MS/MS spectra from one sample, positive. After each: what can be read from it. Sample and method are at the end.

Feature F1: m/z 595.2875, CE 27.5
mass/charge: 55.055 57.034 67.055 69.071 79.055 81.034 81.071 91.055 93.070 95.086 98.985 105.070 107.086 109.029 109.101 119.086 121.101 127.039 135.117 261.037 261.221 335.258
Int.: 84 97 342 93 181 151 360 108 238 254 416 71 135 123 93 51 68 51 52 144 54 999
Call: Tentatively the lipid LPI 18:3 (C27H47O12P, [M+H]+). Confidence 0.64.
Fragment ions: 55.055 C4H7+; 57.034 C3H5O+; 67.055 C5H7+; 69.071 C5H9+; 79.055 C6H7+; 81.034 C5H5O+; 81.071 C6H9+; 91.055 C7H7+; 93.070 C7H9+; 95.086 C7H11+; 98.985 H4O4P+; 105.070 C8H9+; 107.086 C8H11+; 109.029 C6H5O2+; 109.101 C8H13+; 119.086 C9H11+; 121.101 C9H13+; 127.039 C6H7O3+; 135.117 C10H15+; 261.037 C6H14O9P+; 261.221 C18H29O+; 335.258 C21H35O3+

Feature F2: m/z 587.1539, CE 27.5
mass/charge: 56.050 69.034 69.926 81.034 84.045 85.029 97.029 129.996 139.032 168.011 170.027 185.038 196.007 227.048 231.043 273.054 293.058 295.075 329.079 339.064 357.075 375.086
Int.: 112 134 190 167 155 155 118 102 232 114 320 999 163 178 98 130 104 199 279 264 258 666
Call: By mass alone: 97.029 C5H5O2+, 85.029 C4H5O2+, 84.045 C4H6NO+, 81.034 C5H5O+, 69.034 C4H5O+. Possible markers: 84.045 (glutamate or glutamine fragment). No confident formula. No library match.

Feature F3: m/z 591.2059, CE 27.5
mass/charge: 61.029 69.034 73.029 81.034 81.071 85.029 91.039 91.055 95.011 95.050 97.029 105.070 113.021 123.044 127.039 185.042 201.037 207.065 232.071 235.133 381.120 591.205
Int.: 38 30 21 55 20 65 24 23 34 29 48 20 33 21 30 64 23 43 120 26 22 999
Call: Best ion formula, uncertain: C27H36NaO13+. The call may need more than this one scan. Confidence 0.56.
Chance of each structure for C27H36O13 [M+Na]+: Guaiacylglycerol beta-sinapyl ether 7-O-glucoside, COc1cc(C(OC2OC(CO)C(O)C(O)C2O)C(CO)Oc2c(OC)cc(C=CCO)cc2OC)ccc1O 0.34; COc1cc(C=CCO)ccc1OC(CO)C(OC1OC(CO)C(O)C(O)C1O)c1cc(OC)c(O)c(OC)c1 0.04; not listed 0.62
Fragment ions: 61.029 C2H5O2+; 69.034 C4H5O+; 73.029 C3H5O2+; 81.034 C5H5O+; 81.071 C6H9+; 85.029 C4H5O2+; 91.039 C3H7O3+; 91.055 C7H7+; 95.011 C3H4NaO2+; 95.050 C6H7O+; 97.029 C5H5O2+; 105.070 C8H9+; 113.021 C3H6NaO3+; 123.044 C7H7O2+; 127.039 C6H7O3+; 185.042 C6H10NaO5+; 201.037 C6H10NaO6+; 207.065 C11H11O4+; 232.071 C11H13NaO4+•; 235.133 C14H19O3+; 381.120 C18H21O9+; 591.205 precursor

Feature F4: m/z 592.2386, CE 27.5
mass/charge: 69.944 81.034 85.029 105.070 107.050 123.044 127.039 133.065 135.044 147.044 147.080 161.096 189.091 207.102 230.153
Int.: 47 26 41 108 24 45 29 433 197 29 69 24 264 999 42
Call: Best ion formula, uncertain: C29H38NO12+. Confidence 0.60.
Fragment ions: 85.029 C4H5O2+; 105.070 C8H9+; 123.044 C7H7O2+; 133.065 C9H9O+; 135.044 C8H7O2+; 147.080 C10H11O+; 189.091 C12H13O2+; 207.102 C12H15O3+; 230.153 C15H20NO+

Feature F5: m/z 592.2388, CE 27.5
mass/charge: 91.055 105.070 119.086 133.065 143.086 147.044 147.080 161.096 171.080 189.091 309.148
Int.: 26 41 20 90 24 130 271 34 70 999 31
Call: Best ion formula, uncertain: C29H38NO12+. Confidence 0.79.
Fragment ions: 105.070 C8H9+; 133.065 C9H9O+; 147.044 C9H7O2+; 147.080 C10H11O+; 171.080 C12H11O+; 189.091 C12H13O2+

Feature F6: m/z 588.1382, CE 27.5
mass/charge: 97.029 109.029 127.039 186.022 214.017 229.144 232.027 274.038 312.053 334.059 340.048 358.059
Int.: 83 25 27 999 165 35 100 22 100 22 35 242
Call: By mass alone: 97.029 C5H5O2+. Formula candidates: C24H30NO14S+, score 0.13. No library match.

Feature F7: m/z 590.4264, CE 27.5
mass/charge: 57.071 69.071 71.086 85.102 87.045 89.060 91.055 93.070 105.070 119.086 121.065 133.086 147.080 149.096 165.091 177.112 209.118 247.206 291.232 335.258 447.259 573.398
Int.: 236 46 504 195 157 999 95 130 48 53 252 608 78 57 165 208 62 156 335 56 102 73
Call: Tentatively CCCCCCCCCc1ccc(OCCOCCOCCOCCOCCOCCOCCOCCO)cc1 or a related isomer (C31H56O9, [M+NH4]+). Class: Phenol ethers. Confidence 0.52.
Chance of each structure for C31H56O9 [M+NH4]+: CCCCCCCCCc1ccc(OCCOCCOCCOCCOCCOCCOCCOCCO)cc1 0.30; CCCCCCC(C)(C)c1ccc(OCCOCCOCCOCCOCCOCCOCCOCCO)cc1 0.20; not listed 0.50
Fragment ions: 57.071 C4H9+; 69.071 C5H9+; 71.086 C5H11+; 85.102 C6H13+; 87.045 C4H7O2+; 91.055 C7H7+; 93.070 C7H9+; 105.070 C8H9+; 119.086 C9H11+; 121.065 C8H9O+; 147.080 C10H11O+; 149.096 C10H13O+; 165.091 C10H13O2+; 209.118 C12H17O3+; 247.206 C17H27O+; 291.232 C19H31O2+; 447.259 C22H39O9+

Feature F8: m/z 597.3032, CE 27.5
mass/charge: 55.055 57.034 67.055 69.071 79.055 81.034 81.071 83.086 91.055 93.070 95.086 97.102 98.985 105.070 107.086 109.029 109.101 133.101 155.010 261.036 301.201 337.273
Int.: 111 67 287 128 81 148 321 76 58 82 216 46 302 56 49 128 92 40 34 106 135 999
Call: Tentatively the lipid LPI 18:2 (C27H49O12P, [M+H]+). Confidence 0.59.
Fragment ions: 55.055 C4H7+; 57.034 C3H5O+; 67.055 C5H7+; 69.071 C5H9+; 79.055 C6H7+; 81.034 C5H5O+; 81.071 C6H9+; 83.086 C6H11+; 91.055 C7H7+; 93.070 C7H9+; 95.086 C7H11+; 97.102 C7H13+; 98.985 H4O4P+; 105.070 C8H9+; 107.086 C8H11+; 109.029 C6H5O2+; 109.101 C8H13+; 133.101 C10H13+; 301.201 C16H29O5+; 337.273 C21H37O3+

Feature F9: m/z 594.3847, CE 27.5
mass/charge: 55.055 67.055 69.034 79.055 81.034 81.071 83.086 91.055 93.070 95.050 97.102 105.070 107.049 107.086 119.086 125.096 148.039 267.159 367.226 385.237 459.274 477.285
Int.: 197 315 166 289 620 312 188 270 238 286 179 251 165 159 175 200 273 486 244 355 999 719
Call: By mass alone: 148.039 C8H6NO2+, 125.096 C8H13O+, 119.086 C9H11+, 107.086 C8H11+, 107.049 C7H7O+, 105.070 C8H9+, 97.102 C7H13+, 95.050 C6H7O+, 93.070 C7H9+, 91.055 C7H7+, 81.071 C6H9+. Possible markers: 91.055 (benzyl or tropylium). No confident formula. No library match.

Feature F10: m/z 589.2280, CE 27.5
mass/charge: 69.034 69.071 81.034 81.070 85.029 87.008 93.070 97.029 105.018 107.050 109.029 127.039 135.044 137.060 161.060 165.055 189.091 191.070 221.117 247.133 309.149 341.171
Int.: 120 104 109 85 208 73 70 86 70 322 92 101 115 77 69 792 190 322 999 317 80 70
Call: Best ion formula, uncertain: C30H37O12+. Confidence 0.82.
Fragment ions: 69.034 C4H5O+; 69.071 C5H9+; 81.034 C5H5O+; 81.070 C6H9+; 85.029 C4H5O2+; 87.008 C3H3O3+; 93.070 C7H9+; 97.029 C5H5O2+; 105.018 C3H5O4+; 107.050 C7H7O+; 109.029 C6H5O2+; 127.039 C6H7O3+; 135.044 C8H7O2+; 137.060 C8H9O2+; 161.060 C10H9O2+; 165.055 C9H9O3+; 189.091 C12H13O2+; 191.070 C11H11O3+; 221.117 C13H17O3+; 247.133 C15H19O3+; 309.149 C20H21O3+

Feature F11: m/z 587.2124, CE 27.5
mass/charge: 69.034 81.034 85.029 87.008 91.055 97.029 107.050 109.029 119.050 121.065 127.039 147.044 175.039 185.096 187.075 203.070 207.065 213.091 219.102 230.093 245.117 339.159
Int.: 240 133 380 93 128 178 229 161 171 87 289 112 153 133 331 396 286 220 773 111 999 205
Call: C30H35O12+; most likely C30H34O12 as [M+H]+. No structure assigned. Confidence 0.84.
Fragment ions: 69.034 C4H5O+; 81.034 C5H5O+; 85.029 C4H5O2+; 87.008 C3H3O3+; 91.055 C7H7+; 97.029 C5H5O2+; 107.050 C7H7O+; 109.029 C6H5O2+; 119.050 C8H7O+; 121.065 C8H9O+; 127.039 C6H7O3+; 147.044 C9H7O2+; 175.039 C10H7O3+; 185.096 C13H13O+; 187.075 C12H11O2+; 203.070 C12H11O3+; 207.065 C11H11O4+; 213.091 C14H13O2+; 219.102 C13H15O3+; 245.117 C15H17O3+; 339.159 C21H23O4+

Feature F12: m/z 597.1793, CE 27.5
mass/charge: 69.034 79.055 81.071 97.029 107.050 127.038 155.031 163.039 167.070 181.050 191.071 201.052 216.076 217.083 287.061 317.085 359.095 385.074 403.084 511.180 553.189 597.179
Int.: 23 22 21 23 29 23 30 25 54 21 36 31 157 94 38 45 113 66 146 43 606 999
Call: Best ion formula, uncertain: C25H34NaO15+. Confidence 0.69.
Fragment ions: 107.050 C7H7O+; 155.031 C5H8NaO4+; 163.039 C9H7O3+; 167.070 C9H11O3+; 191.071 C11H11O3+; 201.052 C10H10NaO3+; 216.076 C11H13NaO3+•; 217.083 C11H14NaO3+; 287.061 C8H15O11+; 317.085 C11H18NaO9+; 359.095 C13H20NaO10+; 385.074 C14H18NaO11+; 511.180 C22H32NaO12+ (C3H2O3 lost); 553.189 C24H34NaO13+ (CO2 lost); 597.179 precursor

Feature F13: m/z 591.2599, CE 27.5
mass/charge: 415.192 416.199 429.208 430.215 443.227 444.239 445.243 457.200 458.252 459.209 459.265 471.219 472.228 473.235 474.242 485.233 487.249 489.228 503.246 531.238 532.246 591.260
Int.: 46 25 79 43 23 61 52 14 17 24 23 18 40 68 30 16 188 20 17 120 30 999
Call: Best ion formula, uncertain: C35H35N4O5+.

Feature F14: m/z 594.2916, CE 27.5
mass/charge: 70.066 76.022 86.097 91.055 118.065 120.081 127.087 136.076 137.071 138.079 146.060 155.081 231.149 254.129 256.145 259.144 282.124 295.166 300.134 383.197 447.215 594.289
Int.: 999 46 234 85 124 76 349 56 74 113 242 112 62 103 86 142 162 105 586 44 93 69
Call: Best ion formula, uncertain: C31H40N5O7+. Confidence 0.59.
Fragment ions: 70.066 C4H8N+; 86.097 C5H12N+; 91.055 C7H7+; 118.065 C8H8N+; 120.081 C8H10N+; 127.087 C6H11N2O+; 136.076 C8H10NO+; 137.071 C7H9N2O+; 138.079 C7H10N2O+•; 146.060 C9H8NO+; 155.081 C7H11N2O2+; 231.149 C14H19N2O+; 254.129 C15H16N3O+; 256.145 C15H18N3O+; 259.144 C15H19N2O2+; 282.124 C16H16N3O2+; 295.166 C15H23N2O4+; 300.134 C16H18N3O3+; 383.197 C22H27N2O4+; 594.289 precursor

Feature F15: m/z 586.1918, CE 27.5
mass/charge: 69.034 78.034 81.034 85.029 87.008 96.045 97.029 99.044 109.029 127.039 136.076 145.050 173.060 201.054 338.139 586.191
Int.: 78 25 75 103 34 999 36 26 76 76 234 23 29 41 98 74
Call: Formula candidates: C29H32NO12+, score 0.75. Under C29H32NO12+: fragment formulas: 338.139 C20H20NO4+, 201.054 C12H9O3+, 136.076 C8H10NO+, 127.039 C6H7O3+, 109.029 C6H5O2+, 96.045 C5H6NO+, 85.029 C4H5O2+, 81.034 C5H5O+, 69.034 C4H5O+. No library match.

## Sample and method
Source given for the study: Artocarpus heterophyllus
Mass spectrometer: Q Exactive
Dataset: Reference metabolome of Artocarpus heterophyllus, several tissues, redundant spectra removed
